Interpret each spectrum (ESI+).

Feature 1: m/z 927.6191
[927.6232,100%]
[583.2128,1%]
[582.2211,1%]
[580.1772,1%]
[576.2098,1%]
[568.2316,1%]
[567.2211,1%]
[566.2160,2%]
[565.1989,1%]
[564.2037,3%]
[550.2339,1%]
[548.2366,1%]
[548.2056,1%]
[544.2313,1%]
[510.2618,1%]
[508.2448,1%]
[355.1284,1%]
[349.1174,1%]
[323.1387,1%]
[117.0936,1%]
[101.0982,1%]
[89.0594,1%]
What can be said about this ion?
By mass alone: 89.0594 C4H9O2+. Often a marker: 89.0594 (polyethylene glycol unit); isomers are possible. Elutes at 21.4 min.

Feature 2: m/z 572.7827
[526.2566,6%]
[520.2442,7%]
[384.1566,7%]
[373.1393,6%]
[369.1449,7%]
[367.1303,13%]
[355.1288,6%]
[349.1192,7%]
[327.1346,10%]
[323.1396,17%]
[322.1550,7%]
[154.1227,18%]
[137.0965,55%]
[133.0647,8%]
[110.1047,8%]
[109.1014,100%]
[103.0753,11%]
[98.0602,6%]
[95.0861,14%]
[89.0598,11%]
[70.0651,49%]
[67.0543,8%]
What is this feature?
By mass alone: 154.1227 C9H16NO+, 137.0965 C9H13O+, 109.1014 C8H13+, 103.0753 C5H11O2+, 98.0602 C5H8NO+, 95.0861 C7H11+, 89.0598 C4H9O2+, 70.0651 C4H8N+, 67.0543 C5H7+. Often a marker: 70.0651 (proline immonium); isomers are possible. Elutes at 21.4 min.

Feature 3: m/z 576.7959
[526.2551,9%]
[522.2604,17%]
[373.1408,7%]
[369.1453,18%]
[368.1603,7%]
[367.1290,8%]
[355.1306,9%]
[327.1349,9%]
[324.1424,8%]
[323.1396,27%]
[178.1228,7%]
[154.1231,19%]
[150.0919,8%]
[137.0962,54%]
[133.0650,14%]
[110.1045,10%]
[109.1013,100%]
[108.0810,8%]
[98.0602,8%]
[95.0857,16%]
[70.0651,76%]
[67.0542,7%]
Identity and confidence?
By mass alone: 154.1231 C9H16NO+, 150.0919 C9H12NO+, 137.0962 C9H13O+, 109.1013 C8H13+, 108.0810 C7H10N+, 98.0602 C5H8NO+, 95.0857 C7H11+, 70.0651 C4H8N+, 67.0542 C5H7+. Often a marker: 70.0651 (proline immonium); isomers are possible. Elutes at 21.4 min.

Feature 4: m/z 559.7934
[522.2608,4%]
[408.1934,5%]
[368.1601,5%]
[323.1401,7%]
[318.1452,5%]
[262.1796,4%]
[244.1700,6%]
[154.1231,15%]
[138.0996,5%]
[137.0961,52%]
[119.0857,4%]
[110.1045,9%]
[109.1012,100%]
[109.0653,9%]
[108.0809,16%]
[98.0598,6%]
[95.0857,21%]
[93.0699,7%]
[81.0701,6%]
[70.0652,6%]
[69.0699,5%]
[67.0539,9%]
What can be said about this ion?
By mass alone: 154.1231 C9H16NO+, 137.0961 C9H13O+, 109.1012 C8H13+, 109.0653 C7H9O+, 108.0809 C7H10N+, 95.0857 C7H11+, 93.0699 C7H9+, 81.0701 C6H9+, 70.0652 C4H8N+, 69.0699 C5H9+, 67.0539 C5H7+. Elutes at 21.5 min.

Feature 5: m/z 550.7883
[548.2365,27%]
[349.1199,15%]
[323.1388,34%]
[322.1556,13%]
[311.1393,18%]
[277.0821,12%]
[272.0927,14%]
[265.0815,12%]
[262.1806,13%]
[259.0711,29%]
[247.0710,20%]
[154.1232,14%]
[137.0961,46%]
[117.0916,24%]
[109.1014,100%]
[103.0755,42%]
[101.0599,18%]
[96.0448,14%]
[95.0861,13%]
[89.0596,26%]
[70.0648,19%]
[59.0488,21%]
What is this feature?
By mass alone: 154.1232 C9H16NO+, 137.0961 C9H13O+, 117.0916 C6H13O2+, 109.1014 C8H13+, 103.0755 C5H11O2+, 101.0599 C5H9O2+, 96.0448 C5H6NO+, 95.0861 C7H11+, 89.0596 C4H9O2+, 70.0648 C4H8N+, 59.0488 C3H7O+. Often a marker: 89.0596 (polyethylene glycol unit), 70.0648 (proline immonium); isomers are possible. Elutes at 21.5 min.

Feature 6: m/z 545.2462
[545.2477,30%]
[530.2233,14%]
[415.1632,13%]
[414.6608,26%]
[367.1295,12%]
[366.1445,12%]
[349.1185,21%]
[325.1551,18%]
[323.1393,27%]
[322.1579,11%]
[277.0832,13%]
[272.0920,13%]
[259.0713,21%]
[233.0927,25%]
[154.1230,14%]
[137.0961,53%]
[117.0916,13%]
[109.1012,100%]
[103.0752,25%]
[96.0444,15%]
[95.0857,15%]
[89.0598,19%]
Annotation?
By mass alone: 154.1230 C9H16NO+, 137.0961 C9H13O+, 117.0916 C6H13O2+, 109.1012 C8H13+, 103.0752 C5H11O2+, 96.0444 C5H6NO+, 95.0857 C7H11+, 89.0598 C4H9O2+. Often a marker: 89.0598 (polyethylene glycol unit); isomers are possible. Elutes at 21.5 min.

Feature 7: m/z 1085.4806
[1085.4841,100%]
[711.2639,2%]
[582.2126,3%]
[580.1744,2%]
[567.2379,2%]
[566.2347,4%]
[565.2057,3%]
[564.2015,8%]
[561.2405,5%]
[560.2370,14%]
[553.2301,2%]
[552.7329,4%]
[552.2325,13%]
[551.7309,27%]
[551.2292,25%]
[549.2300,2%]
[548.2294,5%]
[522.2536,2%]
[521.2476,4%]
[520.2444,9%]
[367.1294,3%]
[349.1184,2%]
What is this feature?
Tentative composition C52H77O24+. Elutes at 21.6 min.

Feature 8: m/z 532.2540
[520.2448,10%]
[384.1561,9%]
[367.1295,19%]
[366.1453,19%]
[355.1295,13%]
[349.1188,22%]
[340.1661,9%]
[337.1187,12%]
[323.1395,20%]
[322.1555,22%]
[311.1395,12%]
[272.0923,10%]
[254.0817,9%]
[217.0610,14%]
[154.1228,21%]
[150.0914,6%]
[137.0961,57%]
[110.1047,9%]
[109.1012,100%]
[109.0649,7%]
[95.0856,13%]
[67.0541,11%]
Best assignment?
By mass alone: 154.1228 C9H16NO+, 150.0914 C9H12NO+, 137.0961 C9H13O+, 109.1012 C8H13+, 109.0649 C7H9O+, 95.0856 C7H11+, 67.0541 C5H7+. Elutes at 21.6 min.

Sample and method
Organism or sample type: Streptomyces
MS platform: maXis
Preparation in this study: Cultures grown in DMBgly, KsB, MM9 or R4 media; extracts analysed by LC-MS/MS on a maXis qTOF.
Strain: SW4
Medium: R4
Project: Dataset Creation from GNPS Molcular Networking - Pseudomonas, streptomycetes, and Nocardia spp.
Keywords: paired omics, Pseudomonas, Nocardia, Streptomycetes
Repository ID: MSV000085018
